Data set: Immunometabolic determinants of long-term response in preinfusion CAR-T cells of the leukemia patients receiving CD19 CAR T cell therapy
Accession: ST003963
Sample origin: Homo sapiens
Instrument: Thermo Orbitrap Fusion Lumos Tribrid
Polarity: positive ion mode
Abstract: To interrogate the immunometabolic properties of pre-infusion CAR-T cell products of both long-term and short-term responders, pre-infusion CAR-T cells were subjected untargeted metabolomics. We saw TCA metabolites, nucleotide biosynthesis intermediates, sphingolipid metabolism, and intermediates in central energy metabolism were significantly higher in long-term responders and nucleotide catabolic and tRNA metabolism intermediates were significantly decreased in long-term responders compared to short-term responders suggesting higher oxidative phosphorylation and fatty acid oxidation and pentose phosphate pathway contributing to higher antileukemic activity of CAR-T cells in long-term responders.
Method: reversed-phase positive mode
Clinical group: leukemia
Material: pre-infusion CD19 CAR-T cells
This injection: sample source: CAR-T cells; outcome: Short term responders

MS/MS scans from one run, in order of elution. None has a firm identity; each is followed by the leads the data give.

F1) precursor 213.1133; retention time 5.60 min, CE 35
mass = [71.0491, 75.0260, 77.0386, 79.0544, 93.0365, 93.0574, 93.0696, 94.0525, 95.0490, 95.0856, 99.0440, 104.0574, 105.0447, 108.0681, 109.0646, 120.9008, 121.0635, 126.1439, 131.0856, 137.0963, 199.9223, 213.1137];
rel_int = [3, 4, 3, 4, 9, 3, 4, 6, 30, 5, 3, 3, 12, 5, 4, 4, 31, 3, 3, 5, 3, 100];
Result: [M+H]+ of C12H12N4; best candidate, uncertain: Chrysoidine G, Nc1ccc(N=Nc2ccccc2)c(N)c1. Class: Benzene and substituted derivatives. Estimated probability 0.64.
Peaks: 213.1137 C12H13N4+ (precursor) | 131.0856 C10H11+ loss of C2H2N4 | 121.0635 C6H7N3+• | 108.0681 C6H8N2+• | 105.0447 C6H5N2+ | 94.0525 C5H6N2+• | 93.0696 C7H9+ | 93.0574 C6H7N+• | 79.0544 C6H7+ | 77.0386 C6H5+
Possible structures for C12H12N4 [M+H]+ (probability): Chrysoidine G, Nc1ccc(N=Nc2ccccc2)c(N)c1 0.64 | 4,4'-diaminoazobenzene, Nc1ccc(N=Nc2ccc(N)cc2)cc1 0.05 | other 0.31

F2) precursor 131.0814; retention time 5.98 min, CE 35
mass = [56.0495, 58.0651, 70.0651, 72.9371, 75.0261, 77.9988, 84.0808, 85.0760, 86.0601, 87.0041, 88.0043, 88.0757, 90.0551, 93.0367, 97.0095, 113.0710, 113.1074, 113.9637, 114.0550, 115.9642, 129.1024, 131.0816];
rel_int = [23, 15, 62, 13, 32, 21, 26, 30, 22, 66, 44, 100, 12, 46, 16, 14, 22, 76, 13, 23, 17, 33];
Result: Ion C5H11N2O2+, likely [M+H]+ of C5H10N2O2; structure open. The spectrum may be mixed.

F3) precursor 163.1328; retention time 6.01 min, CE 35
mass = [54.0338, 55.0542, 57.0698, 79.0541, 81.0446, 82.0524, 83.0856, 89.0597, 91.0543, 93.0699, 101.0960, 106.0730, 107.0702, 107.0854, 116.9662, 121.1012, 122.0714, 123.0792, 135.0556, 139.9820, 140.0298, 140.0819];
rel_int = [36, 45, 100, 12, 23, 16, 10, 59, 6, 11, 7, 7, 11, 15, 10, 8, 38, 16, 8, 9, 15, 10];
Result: Ion C8H19O3+, likely [M+H]+ of C8H18O3; structure open. Estimated probability 0.88.
Peaks: 107.0702 C4H11O3+ loss of C4H8 | 101.0960 C6H13O+ loss of C2H6O2 | 93.0699 C7H9+ loss of CH10O3 | 89.0597 C4H9O2+ loss of C4H10O | 83.0856 C6H11+ loss of C2H8O3 | 79.0541 C6H7+ loss of C2H12O3 | 57.0698 C4H9+ | 55.0542 C4H7+

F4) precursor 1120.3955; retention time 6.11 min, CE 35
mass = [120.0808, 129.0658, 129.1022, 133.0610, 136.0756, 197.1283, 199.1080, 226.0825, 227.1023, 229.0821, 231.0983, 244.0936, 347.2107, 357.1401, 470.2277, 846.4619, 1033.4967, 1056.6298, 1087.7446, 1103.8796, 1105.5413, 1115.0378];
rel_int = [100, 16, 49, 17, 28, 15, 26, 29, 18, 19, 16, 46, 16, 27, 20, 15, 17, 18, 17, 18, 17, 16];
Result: Low-mass fragments fit 136.0756 C8H10NO+, 129.1022 C6H13N2O+, 129.0658 C5H9N2O2+, 120.0808 C8H10N+. Commonly read as 136.0756 (tyrosine immonium), 120.0808 (phenylalanine immonium), though other structures fit.

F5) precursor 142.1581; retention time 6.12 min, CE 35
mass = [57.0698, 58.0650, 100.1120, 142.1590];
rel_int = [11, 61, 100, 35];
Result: Precursor loses C3H6 to 100.1120. Low-mass fragments fit 100.1120 C6H14N+, 58.0650 C3H8N+, 57.0698 C4H9+.

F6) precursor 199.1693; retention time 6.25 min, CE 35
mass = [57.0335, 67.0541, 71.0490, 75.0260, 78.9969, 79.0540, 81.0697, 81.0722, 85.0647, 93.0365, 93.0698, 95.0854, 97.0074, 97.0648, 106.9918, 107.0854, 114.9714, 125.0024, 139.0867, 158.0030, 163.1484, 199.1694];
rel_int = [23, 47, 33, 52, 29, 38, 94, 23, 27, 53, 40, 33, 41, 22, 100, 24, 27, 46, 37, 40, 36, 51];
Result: Ion C12H23O2+, likely [M+H]+ of C12H22O2; structure open. Much of the strong signal is not assigned to this ion.

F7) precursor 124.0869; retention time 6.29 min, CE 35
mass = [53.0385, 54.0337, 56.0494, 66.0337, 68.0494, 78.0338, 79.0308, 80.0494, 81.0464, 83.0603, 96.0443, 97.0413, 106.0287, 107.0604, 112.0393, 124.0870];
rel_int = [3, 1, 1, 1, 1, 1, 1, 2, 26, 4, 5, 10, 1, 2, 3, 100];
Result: Ion C6H10N3+, likely [M+H]+ of C6H9N3; structure open.

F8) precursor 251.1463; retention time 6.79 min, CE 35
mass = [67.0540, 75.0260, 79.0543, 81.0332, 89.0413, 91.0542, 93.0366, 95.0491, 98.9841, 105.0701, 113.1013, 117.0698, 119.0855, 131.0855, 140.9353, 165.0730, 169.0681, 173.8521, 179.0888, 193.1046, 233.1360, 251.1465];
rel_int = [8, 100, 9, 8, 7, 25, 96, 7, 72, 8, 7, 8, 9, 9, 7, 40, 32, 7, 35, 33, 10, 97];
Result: Precursor loses H2O to 233.1360. Low-mass fragments fit 131.0855 C10H11+, 119.0855 C9H11+, 117.0698 C9H9+, 105.0701 C8H9+, 95.0491 C6H7O+, 91.0542 C7H7+, 81.0332 C5H5O+, 79.0543 C6H7+, 67.0540 C5H7+. Commonly read as 91.0542 (benzyl or tropylium), though other structures fit.

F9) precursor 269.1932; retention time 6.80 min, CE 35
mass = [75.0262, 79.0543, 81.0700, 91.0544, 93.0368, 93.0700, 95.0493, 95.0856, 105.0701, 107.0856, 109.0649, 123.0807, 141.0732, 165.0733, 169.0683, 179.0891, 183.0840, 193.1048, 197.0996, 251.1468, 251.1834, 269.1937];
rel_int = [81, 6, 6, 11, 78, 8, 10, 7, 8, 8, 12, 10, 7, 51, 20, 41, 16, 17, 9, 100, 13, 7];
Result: Low-mass fragments fit 123.0807 C8H11O+, 109.0649 C7H9O+, 107.0856 C8H11+, 95.0856 C7H11+, 95.0493 C6H7O+, 93.0700 C7H9+, 81.0700 C6H9+, 79.0543 C6H7+. The spectrum may be mixed.

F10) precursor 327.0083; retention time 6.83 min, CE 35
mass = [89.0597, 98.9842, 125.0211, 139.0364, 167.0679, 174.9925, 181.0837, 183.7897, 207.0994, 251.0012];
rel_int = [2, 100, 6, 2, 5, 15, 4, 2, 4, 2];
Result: Ion formula probably C9H19Cl3O4P+. The spectrum may be mixed.

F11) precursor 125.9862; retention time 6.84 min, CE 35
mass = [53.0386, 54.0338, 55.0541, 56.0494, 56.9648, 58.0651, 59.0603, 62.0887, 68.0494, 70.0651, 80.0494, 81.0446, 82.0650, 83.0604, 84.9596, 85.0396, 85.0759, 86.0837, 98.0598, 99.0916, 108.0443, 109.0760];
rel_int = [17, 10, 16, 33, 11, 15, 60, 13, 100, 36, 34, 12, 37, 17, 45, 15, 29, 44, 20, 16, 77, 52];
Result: Unassigned. The spectrum may be mixed.

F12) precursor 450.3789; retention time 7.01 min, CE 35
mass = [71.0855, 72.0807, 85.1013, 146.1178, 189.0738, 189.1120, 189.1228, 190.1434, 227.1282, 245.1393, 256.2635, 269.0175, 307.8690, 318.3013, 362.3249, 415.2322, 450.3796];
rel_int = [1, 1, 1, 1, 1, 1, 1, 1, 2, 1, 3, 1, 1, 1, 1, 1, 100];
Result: Low-mass fragments fit 146.1178 C7H16NO2+, 85.1013 C6H13+, 72.0807 C4H10N+, 71.0855 C5H11+.

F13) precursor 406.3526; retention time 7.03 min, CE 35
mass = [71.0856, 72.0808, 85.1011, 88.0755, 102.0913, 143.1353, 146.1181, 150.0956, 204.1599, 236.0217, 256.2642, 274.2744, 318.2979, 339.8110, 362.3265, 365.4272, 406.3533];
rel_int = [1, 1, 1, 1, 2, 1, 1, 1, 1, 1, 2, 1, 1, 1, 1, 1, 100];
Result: Ion formula probably C22H48NO5+. Estimated probability 0.80.
Peaks: 406.3533 C22H48NO5+ (precursor) | 362.3265 C20H44NO4+ loss of C2H4O | 274.2744 C16H36NO2+ | 256.2642 C16H34NO+ | 204.1599 C10H22NO3+ | 146.1181 C7H16NO2+ | 102.0913 C5H12NO+ | 88.0755 C4H10NO+ | 85.1011 C6H13+ | 72.0808 C4H10N+ | 71.0856 C5H11+

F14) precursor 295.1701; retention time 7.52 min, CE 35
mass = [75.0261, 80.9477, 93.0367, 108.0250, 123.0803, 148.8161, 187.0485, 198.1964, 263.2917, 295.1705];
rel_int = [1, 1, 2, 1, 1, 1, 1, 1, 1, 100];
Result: Reads as siloxane background ion. A better scan would help confirm this. Estimated probability 0.93.

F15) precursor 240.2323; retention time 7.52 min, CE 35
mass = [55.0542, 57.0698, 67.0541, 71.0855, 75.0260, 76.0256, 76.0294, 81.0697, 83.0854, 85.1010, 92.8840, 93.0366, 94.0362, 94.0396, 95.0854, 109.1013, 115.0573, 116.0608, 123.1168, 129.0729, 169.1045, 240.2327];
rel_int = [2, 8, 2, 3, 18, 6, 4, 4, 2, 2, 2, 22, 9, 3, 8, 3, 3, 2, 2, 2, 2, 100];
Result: Ion formula C15H30NO+; adduct and structure open. A better scan would help confirm this.

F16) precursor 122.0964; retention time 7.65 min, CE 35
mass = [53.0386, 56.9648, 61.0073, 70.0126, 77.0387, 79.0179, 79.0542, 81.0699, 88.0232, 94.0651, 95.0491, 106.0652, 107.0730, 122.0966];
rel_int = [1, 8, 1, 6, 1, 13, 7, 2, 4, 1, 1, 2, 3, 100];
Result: Ion C8H12N+, likely [M+H]+ of C8H11N; structure open.

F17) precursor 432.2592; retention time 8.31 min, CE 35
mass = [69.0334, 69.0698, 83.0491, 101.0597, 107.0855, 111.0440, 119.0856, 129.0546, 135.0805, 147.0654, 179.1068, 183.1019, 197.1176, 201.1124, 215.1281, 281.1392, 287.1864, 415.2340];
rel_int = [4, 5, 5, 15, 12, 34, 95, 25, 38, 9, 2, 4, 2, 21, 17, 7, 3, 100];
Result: Ion C21H38NO8+, likely [M+NH4]+ of C21H34O8; structure open. Estimated probability 0.96.
Peaks: 215.1281 C11H19O4+ | 201.1124 C10H17O4+ | 147.0654 C6H11O4+ | 135.0805 C9H11O+ | 129.0546 C6H9O3+ | 119.0856 C9H11+ | 111.0440 C6H7O2+ | 107.0855 C8H11+ | 101.0597 C5H9O2+ | 83.0491 C5H7O+ | 69.0698 C5H9+ | 69.0334 C4H5O+

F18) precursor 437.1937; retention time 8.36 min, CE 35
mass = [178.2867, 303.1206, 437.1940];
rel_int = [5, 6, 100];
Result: Ion formula C24H30NaO6+; adduct and structure open. A better scan would help confirm this. Estimated probability 0.94.
Peaks: 437.1940 C24H30NaO6+ (precursor) | 303.1206 C15H20NaO5+
Possible structures for C24H30O6 [M+Na]+ (probability): Dimethyldibenzylidene sorbitol, Cc1ccc(C2OC3COC(c4ccc(C)c(C)c4)OC3C(C(O)CO)O2)cc1C 0.18 | CCc1ccc(C2OC3COC(c4ccc(CC)cc4)OC3C(C(O)CO)O2)cc1 0.06 | Cc1ccc(C2OC3COC(c4ccc(C)cc4C)OC3C(C(O)CO)O2)c(C)c1 0.06 | Cc1cccc(C2OC3COC(c4cccc(C)c4C)OC3C(C(O)CO)O2)c1C 0.03 | other 0.67

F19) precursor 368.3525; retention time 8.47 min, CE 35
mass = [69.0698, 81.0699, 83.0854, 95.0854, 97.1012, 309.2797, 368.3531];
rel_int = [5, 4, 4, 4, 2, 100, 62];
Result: A weak lead: FA 18:1 ester of choline, C23H46NO2, [M]+. Estimated probability 0.50.
Peaks: 368.3531 C23H46NO2+ (precursor) | 309.2797 C20H37O2+ loss of C3H9N | 95.0854 C7H11+ | 83.0854 C6H11+ | 81.0699 C6H9+ | 69.0698 C5H9+

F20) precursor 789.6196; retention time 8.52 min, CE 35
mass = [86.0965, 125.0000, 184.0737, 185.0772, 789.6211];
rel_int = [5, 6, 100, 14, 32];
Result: [M+H]+ of PC 36:1, C44H86NO8P. The selected precursor is its M+1 isotope peak. Estimated probability 0.92.

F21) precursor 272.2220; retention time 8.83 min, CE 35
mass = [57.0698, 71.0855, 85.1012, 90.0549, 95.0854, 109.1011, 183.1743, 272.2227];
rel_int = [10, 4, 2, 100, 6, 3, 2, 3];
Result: Likely 2-(dodecanoylamino)propanoic acid, CCCCCCCCCCCC(=O)NC(C)C(=O)O or a close isomer (C15H29NO3, [M+H]+). Class: Carboxylic acids and derivatives. Estimated probability 0.82.
Peaks: 272.2227 C15H30NO3+ (precursor) | 95.0854 C7H11+ | 90.0549 C3H8NO2+ | 71.0855 C5H11+ | 57.0698 C4H9+
Possible structures for C15H29NO3 [M+H]+ (probability): 2-(dodecanoylamino)propanoic acid, CCCCCCCCCCCC(=O)NC(C)C(=O)O 0.40 | N-Dodecanoyl-N-methylglycine, CCCCCCCCCCCC(=O)N(C)CC(=O)O 0.17 | other 0.43

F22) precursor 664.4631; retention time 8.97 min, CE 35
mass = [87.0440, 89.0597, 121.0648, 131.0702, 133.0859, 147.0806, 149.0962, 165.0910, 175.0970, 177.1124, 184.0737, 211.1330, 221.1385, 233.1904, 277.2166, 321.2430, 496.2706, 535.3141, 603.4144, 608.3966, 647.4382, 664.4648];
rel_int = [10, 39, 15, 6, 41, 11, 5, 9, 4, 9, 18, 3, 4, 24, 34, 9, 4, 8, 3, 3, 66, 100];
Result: [M+NH4]+ of C34H62O11; best candidate, uncertain: Oxtoxynol-10, CC(C)(C)CC(C)(C)c1ccc(OCCOCCOCCOCCOCCOCCOCCOCCOCCOCCO)cc1. Class: Benzene and substituted derivatives. Estimated probability 0.59.
Peaks: 664.4648 C34H66NO11+ (precursor) | 647.4382 C34H63O11+ loss of NH3 | 321.2430 C20H33O3+ | 277.2166 C18H29O2+ | 233.1904 C16H25O+ | 221.1385 C10H21O5+ | 211.1330 C12H19O3+ | 184.0737 C9H12O4+• | 177.1124 C8H17O4+ | 175.0970 C8H15O4+ | 165.0910 C10H13O2+ | 149.0962 C10H13O+ | 147.0806 C10H11O+ | 133.0859 C6H13O3+ | 131.0702 C6H11O3+ | 121.0648 C8H9O+ | 89.0597 C4H9O2+ | 87.0440 C4H7O2+
Possible structures for C34H62O11 [M+NH4]+ (probability): Oxtoxynol-10, CC(C)(C)CC(C)(C)c1ccc(OCCOCCOCCOCCOCCOCCOCCOCCOCCOCCO)cc1 0.59 | CCCCCCCCc1ccc(OCCOCCOCCOCCOCCOCCOCCOCCOCCOCCO)cc1 0.06 | CCCCCC(C)(C)c1ccc(OCCOCCOCCOCCOCCOCCOCCOCCOCCOCCO)cc1 0.04 | CC(C)(C)c1ccc(OCCOCCOCCOCCOCCOCCOCCOCCOCCOCCO)c(C(C)(C)C)c1 0.03 | other 0.28
